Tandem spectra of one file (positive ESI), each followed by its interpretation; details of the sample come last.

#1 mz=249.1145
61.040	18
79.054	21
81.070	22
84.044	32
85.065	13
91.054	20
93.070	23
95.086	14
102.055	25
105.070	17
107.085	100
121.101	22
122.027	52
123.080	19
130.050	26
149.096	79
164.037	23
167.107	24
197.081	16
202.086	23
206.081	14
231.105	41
Neutral losses: H2O to 231.105. Fragments with one fitting formula: 121.101 C9H13+, 107.085 C8H11+, 105.070 C8H9+, 95.086 C7H11+, 93.070 C7H9+, 91.054 C7H7+, 85.065 C5H9O+, 81.070 C6H9+, 79.054 C6H7+. Possible markers: 91.054 (benzyl or tropylium). Elutes at 118 s.

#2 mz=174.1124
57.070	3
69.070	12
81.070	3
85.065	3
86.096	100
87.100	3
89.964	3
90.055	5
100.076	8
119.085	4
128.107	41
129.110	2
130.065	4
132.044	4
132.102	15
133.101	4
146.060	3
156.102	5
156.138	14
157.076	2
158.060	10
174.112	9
Tentatively N-acetyl-l-leucine, CC(=O)NC(CC(C)C)C(=O)O or a related isomer (C8H15NO3, [M+H]+). Class: Carboxylic acids and derivatives. (p = 0.60). Elutes at 119 s.
Peak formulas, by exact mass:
  69.070 C5H9+ (loss of C3H7NO3)
  86.096 C5H12N+ (loss of C3H4O3)
  90.055 C3H8NO2+ (loss of C5H8O)
  100.076 C5H10NO+ (loss of C3H6O2)
  128.107 C7H14NO+ (loss of CH2O2)
  132.102 C6H14NO2+ (loss of C2H2O)
  156.102 C8H14NO2+ (loss of H2O)
  174.112 C8H16NO3+ (precursor)
Candidates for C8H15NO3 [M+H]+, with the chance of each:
  60% N-acetyl-l-leucine, CC(=O)NC(CC(C)C)C(=O)O
  6% N-Acetyl-allo-isoleucine, CCC(C)C(NC(C)=O)C(=O)O
  6% N-acetyl-d-norleucine, CCCCC(NC(C)=O)C(=O)O
  28% none of these

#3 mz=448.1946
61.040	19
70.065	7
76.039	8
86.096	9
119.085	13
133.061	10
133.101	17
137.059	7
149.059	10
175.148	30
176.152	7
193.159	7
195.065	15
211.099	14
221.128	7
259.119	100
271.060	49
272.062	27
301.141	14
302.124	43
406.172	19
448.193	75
Best ion formula, uncertain: C19H26N7O6+. (p = 0.57). Elutes at 119 s.
Peak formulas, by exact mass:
  70.065 C4H8N+
  76.039 C2H6NO2+
  86.096 C5H12N+
  119.085 C9H11+
  133.061 C4H9N2O3+
  133.101 C10H13+
  137.059 C8H9O2+
  149.059 C9H9O2+
  175.148 C13H19+
  193.159 C13H21O+
  195.065 C10H11O4+
  211.099 C14H13NO+•
  221.128 C12H17N2O2+
  259.119 C13H15N4O2+ (loss of C6H11N3O4)
  272.062 C8H10N5O6+ (loss of C11H16N2)
  301.141 C14H17N6O2+ (loss of C5H9NO4)
  302.124 C14H16N5O3+ (loss of C5H10N2O3)
  406.172 C18H24N5O6+ (loss of CH2N2)
  448.193 C19H26N7O6+ (precursor)
Candidates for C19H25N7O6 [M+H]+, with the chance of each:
  20% NC1=NC2NCC(CNc3ccc(C(=O)NC(CCC(=O)O)C(=O)O)cc3)NC2C(=O)N1
  80% none of these

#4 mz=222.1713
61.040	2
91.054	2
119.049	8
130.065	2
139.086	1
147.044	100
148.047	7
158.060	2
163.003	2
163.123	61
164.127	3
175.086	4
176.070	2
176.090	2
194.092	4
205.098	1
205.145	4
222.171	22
Best ion formula, uncertain: C11H20N5+. This spectrum alone may not be enough to confirm it. Some main peaks are unassigned, so the spectrum may be mixed. Elutes at 116 s.

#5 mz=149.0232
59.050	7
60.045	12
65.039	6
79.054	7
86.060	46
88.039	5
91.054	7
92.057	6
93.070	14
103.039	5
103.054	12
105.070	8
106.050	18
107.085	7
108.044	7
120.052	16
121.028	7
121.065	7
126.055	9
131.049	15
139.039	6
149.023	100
Best ion formula, uncertain: C8H5O3+. Elutes at 118 s.

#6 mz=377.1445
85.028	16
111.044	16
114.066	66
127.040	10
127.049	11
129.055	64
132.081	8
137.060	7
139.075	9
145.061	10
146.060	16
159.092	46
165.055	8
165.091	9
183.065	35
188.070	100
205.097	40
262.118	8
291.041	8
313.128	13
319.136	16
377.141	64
Neutral losses: CH2O2 + H2O to 313.128. Fragments with one fitting formula: 159.092 C10H11N2+, 145.061 C5H9N2O3+, 132.081 C9H10N+, 129.055 C6H9O3+, 114.066 C4H8N3O+, 111.044 C6H7O2+, 85.028 C4H5O2+. Possible markers: 159.092 (tryptophan immonium). Elutes at 119 s.

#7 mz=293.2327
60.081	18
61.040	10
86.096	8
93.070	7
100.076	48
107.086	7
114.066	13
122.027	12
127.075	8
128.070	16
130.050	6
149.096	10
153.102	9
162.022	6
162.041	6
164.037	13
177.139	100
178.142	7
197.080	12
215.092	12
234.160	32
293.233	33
Neutral losses: C3H9N to 234.160. Fragments with one fitting formula: 153.102 C8H13N2O+, 114.066 C4H8N3O+, 100.076 C5H10NO+, 93.070 C7H9+, 86.096 C5H12N+, 60.081 C3H10N+. Elutes at 119 s.

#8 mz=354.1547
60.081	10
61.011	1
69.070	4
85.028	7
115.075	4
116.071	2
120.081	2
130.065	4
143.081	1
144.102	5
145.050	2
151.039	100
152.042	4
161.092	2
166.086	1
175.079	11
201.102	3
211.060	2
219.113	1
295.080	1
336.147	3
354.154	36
Ion C17H24NO7+, likely [M+H]+ of C17H23NO7; structure open. (p = 0.81). Elutes at 117 s.
Peak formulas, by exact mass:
  60.081 C3H10N+
  85.028 C4H5O2+
  144.102 C7H14NO2+
  151.039 C8H7O3+
  354.154 C17H24NO7+ (precursor)
Candidates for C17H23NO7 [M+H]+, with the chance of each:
  19% COc1cc(C(=O)CC(=O)OC(CC(=O)[O-])C[N+](C)(C)C)ccc1O (in silico)
  81% none of these

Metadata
Organism: Homo sapiens
Acquired on: Q Exactive
Preparation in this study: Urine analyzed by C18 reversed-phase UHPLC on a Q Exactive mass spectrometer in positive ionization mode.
Clinical group: type 1 diabetes
Method: C18 RP-UHPLC positive mode, Q Exactive
Material: urine
Data set: SEED Grants - - Urine
